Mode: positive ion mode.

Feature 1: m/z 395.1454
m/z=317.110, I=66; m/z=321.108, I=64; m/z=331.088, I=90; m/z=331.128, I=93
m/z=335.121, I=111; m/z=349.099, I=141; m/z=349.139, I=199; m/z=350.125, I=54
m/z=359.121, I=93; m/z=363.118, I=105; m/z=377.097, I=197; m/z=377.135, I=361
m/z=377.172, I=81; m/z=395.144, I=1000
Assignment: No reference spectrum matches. Formula: undetermined. Mass differences fit H2O to 377.135, CH4O to 363.118, CH2O2 to 349.139, CH2O2 + H2O to 331.128. RT = 1.1 min

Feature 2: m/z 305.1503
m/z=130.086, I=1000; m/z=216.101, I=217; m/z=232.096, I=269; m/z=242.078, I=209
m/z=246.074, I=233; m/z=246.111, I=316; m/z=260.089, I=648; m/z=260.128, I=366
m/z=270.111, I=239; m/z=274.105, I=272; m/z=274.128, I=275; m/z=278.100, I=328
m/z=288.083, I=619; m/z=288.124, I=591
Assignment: Tentative composition C16H21N2O4+. A better scan would help confirm this. RT = 1.1 min

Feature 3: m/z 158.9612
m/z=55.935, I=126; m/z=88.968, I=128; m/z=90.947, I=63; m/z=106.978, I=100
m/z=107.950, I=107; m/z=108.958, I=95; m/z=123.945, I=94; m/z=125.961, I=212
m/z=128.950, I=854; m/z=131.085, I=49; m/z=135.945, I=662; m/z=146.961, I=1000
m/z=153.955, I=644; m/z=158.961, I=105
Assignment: Reads as inorganic or metal-containing ion. Estimated probability 0.80. RT = 1.1 min

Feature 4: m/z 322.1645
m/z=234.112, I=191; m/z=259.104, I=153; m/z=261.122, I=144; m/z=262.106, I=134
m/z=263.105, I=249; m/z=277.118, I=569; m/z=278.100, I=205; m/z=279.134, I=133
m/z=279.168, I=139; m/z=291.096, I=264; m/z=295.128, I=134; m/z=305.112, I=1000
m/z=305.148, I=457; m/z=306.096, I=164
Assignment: Tentative composition C17H24NO5+. This spectrum alone may not be enough to confirm it. Some main peaks are unassigned, so the spectrum may be mixed. RT = 1.1 min

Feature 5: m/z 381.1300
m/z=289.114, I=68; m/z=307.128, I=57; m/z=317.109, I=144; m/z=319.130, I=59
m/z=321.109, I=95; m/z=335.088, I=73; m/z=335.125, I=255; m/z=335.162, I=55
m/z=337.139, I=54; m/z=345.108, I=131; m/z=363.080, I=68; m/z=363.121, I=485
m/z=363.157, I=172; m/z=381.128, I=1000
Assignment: Reads as metal adduct ion. Estimated probability 0.64. RT = 1.2 min

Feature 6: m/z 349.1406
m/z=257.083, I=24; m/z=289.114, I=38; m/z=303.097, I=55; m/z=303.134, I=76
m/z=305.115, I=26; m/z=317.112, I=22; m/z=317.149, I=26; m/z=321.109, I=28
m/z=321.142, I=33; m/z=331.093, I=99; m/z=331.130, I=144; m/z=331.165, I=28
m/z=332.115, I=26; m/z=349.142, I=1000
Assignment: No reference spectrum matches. Formula: undetermined. Mass differences fit H2O to 331.130, C2H4 to 321.109, CH2O2 to 303.134, C2H6O to 303.097. RT = 1.2 min

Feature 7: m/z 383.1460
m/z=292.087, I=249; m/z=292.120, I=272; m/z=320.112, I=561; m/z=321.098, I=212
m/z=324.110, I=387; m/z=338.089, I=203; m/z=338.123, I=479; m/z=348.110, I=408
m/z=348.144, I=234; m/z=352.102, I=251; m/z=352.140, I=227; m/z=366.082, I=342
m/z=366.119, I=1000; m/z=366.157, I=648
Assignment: Tentative composition C20H24NaO6+. A better scan would help confirm this. Some main peaks are unassigned, so the spectrum may be mixed. RT = 1.2 min

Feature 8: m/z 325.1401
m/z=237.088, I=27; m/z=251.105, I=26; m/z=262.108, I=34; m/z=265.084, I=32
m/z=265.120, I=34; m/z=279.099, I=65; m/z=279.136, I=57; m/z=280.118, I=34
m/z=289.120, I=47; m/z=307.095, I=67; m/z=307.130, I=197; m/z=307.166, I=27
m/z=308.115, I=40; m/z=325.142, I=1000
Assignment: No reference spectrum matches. Formula: undetermined. Mass differences fit CH3NO to 280.118, C2H6O to 279.099. RT = 1.2 min

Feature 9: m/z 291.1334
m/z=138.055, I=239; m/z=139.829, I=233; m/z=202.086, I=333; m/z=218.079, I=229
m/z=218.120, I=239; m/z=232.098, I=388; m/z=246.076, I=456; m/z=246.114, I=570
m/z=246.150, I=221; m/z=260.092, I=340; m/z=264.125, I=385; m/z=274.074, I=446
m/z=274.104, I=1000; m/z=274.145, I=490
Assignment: Tentative composition C15H19N2O4+. RT = 1.2 min

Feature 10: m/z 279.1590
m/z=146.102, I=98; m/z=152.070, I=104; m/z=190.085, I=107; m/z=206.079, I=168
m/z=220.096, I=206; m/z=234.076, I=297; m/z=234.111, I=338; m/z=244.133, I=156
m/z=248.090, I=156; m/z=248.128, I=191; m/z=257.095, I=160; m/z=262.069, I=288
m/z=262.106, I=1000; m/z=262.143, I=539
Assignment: The ion is C16H23O4+. A better scan would help confirm this. Some main peaks are unassigned, so the spectrum may be mixed. RT = 1.3 min

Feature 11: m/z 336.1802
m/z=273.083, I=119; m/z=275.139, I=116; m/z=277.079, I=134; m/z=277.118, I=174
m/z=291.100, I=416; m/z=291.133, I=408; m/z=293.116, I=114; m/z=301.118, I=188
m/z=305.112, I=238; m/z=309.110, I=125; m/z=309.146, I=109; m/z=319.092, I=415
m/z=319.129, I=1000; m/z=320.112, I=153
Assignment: Tentative composition C18H26NO5+. This spectrum alone may not be enough to confirm it. Some main peaks are unassigned, so the spectrum may be mixed. RT = 1.3 min

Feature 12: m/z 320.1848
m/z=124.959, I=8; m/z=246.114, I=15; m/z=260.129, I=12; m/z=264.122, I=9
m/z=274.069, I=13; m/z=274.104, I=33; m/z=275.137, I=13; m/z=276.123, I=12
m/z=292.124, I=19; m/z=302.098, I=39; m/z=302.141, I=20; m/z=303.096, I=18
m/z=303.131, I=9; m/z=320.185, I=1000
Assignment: Tentative composition C18H26NO4+. Another ion of the same compound would help confirm this. RT = 1.3 min

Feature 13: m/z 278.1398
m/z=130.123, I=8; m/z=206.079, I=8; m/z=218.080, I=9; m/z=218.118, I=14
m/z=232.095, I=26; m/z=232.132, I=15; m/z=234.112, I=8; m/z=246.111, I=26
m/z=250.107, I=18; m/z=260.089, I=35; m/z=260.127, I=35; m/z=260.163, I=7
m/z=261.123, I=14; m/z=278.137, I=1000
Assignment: Tentative composition C15H20NO4+. Estimated probability 0.84. RT = 1.3 min.
Peaks:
- 130.123 C7H16NO+
- 206.079 C11H12NO3+ (C4H8O lost)
- 218.080 C12H12NO3+ (C3H8O lost)
- 232.095 C13H14NO3+ (C2H6O lost)
- 232.132 C14H18NO2+ (CH2O2 lost)
- 234.112 C13H16NO3+ (C2H4O lost)
- 246.111 C14H16NO3+ (CH4O lost)
- 250.107 C13H16NO4+ (C2H4 lost)
- 260.127 C15H18NO3+ (H2O lost)
- 278.137 C15H20NO4+ (precursor)

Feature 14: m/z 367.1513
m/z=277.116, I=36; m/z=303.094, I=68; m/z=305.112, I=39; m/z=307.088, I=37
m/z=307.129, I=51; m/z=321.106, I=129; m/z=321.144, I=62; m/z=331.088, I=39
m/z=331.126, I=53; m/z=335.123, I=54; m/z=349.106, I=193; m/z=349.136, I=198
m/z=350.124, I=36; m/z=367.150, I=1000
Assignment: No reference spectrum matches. Formula: undetermined. Mass differences fit NH3 to 350.124, C2H4O2 to 307.129. RT = 1.4 min

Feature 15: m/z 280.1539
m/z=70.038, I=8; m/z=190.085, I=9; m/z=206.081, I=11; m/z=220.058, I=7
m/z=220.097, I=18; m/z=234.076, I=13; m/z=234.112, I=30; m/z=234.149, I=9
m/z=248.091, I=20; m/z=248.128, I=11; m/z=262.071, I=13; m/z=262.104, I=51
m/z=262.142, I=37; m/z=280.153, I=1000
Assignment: The ion is C15H22NO4+. RT = 1.4 min

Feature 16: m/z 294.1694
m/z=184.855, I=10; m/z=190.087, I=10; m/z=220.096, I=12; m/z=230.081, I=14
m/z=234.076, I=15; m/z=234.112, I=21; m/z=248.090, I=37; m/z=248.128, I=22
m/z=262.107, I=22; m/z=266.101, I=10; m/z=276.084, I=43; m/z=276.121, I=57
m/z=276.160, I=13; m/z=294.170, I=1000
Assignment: Reads as metal adduct ion. A better scan would help confirm this. Estimated probability 0.70. RT = 1.4 min

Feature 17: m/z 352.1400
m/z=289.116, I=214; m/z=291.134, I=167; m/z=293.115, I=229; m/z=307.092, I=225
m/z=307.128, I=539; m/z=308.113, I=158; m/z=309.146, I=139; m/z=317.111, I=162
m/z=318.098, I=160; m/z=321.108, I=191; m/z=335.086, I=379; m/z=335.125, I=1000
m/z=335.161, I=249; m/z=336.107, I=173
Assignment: Reads as metal adduct ion. Estimated probability 0.62. RT = 1.5 min

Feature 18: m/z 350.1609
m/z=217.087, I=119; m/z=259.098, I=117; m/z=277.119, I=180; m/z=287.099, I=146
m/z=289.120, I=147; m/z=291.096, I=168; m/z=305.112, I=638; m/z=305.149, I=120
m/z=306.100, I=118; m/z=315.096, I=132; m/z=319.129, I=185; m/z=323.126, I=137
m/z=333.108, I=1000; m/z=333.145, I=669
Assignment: Reads as metal adduct ion. Estimated probability 0.85. RT = 1.5 min

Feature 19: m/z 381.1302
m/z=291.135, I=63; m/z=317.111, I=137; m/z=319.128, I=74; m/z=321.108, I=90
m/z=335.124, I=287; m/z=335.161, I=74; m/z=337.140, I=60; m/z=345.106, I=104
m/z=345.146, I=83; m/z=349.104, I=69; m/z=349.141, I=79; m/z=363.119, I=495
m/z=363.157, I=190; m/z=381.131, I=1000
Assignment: Reads as metal adduct ion. Estimated probability 0.64. RT = 1.5 min

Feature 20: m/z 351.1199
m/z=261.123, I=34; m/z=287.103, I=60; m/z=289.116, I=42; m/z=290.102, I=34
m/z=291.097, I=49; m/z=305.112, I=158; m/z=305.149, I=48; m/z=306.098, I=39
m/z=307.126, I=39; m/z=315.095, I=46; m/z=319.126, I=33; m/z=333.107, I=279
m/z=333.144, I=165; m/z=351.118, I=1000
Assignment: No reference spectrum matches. Formula: undetermined. Mass differences fit CH3NO to 306.098, C2H4O2 to 291.097, CH2O2 + H2O to 287.103. RT = 1.5 min

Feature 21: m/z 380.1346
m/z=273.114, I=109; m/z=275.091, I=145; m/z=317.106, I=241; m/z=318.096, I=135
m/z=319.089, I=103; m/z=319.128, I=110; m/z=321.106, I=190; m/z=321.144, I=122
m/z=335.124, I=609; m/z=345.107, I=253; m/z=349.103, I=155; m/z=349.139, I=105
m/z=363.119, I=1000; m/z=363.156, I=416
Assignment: Reads as metal adduct ion. Estimated probability 0.60. RT = 1.6 min

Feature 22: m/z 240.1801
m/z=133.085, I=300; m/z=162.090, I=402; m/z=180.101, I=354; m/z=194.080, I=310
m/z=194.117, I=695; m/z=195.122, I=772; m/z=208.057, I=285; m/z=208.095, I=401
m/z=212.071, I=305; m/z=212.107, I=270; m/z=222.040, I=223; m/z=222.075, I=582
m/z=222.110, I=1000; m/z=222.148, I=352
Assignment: The ion is C10H26NO5+. A better scan would help confirm this. RT = 1.6 min

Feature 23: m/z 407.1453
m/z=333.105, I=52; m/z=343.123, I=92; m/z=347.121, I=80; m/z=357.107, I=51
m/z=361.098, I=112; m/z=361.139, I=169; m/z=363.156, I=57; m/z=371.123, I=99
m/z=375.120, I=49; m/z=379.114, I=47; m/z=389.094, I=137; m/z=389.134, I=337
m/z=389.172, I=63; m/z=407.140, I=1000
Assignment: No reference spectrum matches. Formula: undetermined. Mass differences fit H2O to 389.134, C2H4 to 379.114, 2 H2O to 371.123, CH2O2 to 361.139. RT = 1.7 min

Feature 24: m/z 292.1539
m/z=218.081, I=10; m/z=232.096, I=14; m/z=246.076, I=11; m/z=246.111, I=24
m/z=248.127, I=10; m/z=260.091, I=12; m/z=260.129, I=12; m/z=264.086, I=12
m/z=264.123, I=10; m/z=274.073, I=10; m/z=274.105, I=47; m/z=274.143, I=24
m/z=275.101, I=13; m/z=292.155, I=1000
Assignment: Tentative composition C16H22NO4+. This spectrum alone may not be enough to confirm it. RT = 1.8 min

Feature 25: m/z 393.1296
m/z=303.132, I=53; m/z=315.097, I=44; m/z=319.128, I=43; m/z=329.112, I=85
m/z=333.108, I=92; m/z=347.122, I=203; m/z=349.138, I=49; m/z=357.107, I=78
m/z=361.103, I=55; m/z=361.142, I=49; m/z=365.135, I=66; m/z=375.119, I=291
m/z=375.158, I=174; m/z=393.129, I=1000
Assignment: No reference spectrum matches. Formula: undetermined. Mass differences fit H2O to 375.119, 2 H2O to 357.107, C2H4O2 to 333.108, CH2O2 + H2O to 329.112. RT = 1.8 min

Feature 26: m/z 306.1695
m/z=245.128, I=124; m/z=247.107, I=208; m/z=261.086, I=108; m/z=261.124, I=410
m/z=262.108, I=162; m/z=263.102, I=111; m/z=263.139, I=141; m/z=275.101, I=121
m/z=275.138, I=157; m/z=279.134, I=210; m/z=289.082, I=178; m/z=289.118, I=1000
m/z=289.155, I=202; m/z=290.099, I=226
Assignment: Tentative composition C17H24NO4+. A better scan would help confirm this. Some main peaks are unassigned, so the spectrum may be mixed. RT = 1.8 min

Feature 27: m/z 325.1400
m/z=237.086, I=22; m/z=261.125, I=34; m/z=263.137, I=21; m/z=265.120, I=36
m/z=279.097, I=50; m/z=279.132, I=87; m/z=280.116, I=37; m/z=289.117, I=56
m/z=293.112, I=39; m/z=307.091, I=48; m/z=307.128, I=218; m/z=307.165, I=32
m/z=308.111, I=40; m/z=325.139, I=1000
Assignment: Likely formula C15H20N2O6 ([M+H]+, ion C15H21N2O6+). Estimated probability 0.78. RT = 1.8 min.
Peaks:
- 237.086 C11H13N2O4+ (C4H8O2 lost)
- 263.137 C14H19N2O3+ (CH2O3 lost)
- 279.097 C13H15N2O5+ (C2H6O lost)
- 279.132 C14H19N2O4+ (CH2O2 lost)
- 280.116 C14H18NO5+ (CH3NO lost)
- 289.117 C15H17N2O4+ (2 H2O lost)
- 293.112 C14H17N2O5+ (CH4O lost)
- 307.128 C15H19N2O5+ (H2O lost)
- 308.111 C15H18NO6+ (NH3 lost)
- 325.139 C15H21N2O6+ (precursor)

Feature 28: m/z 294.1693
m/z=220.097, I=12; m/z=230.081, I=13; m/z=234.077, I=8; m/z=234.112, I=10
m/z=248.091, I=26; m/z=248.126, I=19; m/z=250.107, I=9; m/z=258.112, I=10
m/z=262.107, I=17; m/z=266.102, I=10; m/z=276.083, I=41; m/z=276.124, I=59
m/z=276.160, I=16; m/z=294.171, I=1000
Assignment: Reads as metal adduct ion. A better scan would help confirm this. Estimated probability 0.70. RT = 1.8 min

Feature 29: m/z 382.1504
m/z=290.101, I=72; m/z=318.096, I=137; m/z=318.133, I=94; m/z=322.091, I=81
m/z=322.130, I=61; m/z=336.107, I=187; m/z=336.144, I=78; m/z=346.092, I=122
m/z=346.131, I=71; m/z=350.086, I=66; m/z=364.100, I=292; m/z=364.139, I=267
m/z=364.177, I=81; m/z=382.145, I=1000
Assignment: Reads as metal adduct ion. A better scan would help confirm this. Estimated probability 0.71. RT = 1.8 min

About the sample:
Source given for the study: environmental samples
MS platform: Q Exactive
Sample: setting: Eastern Tropical North Pacific, deep water (>500 m); material: deep seawater dissolved organic matter
Dataset: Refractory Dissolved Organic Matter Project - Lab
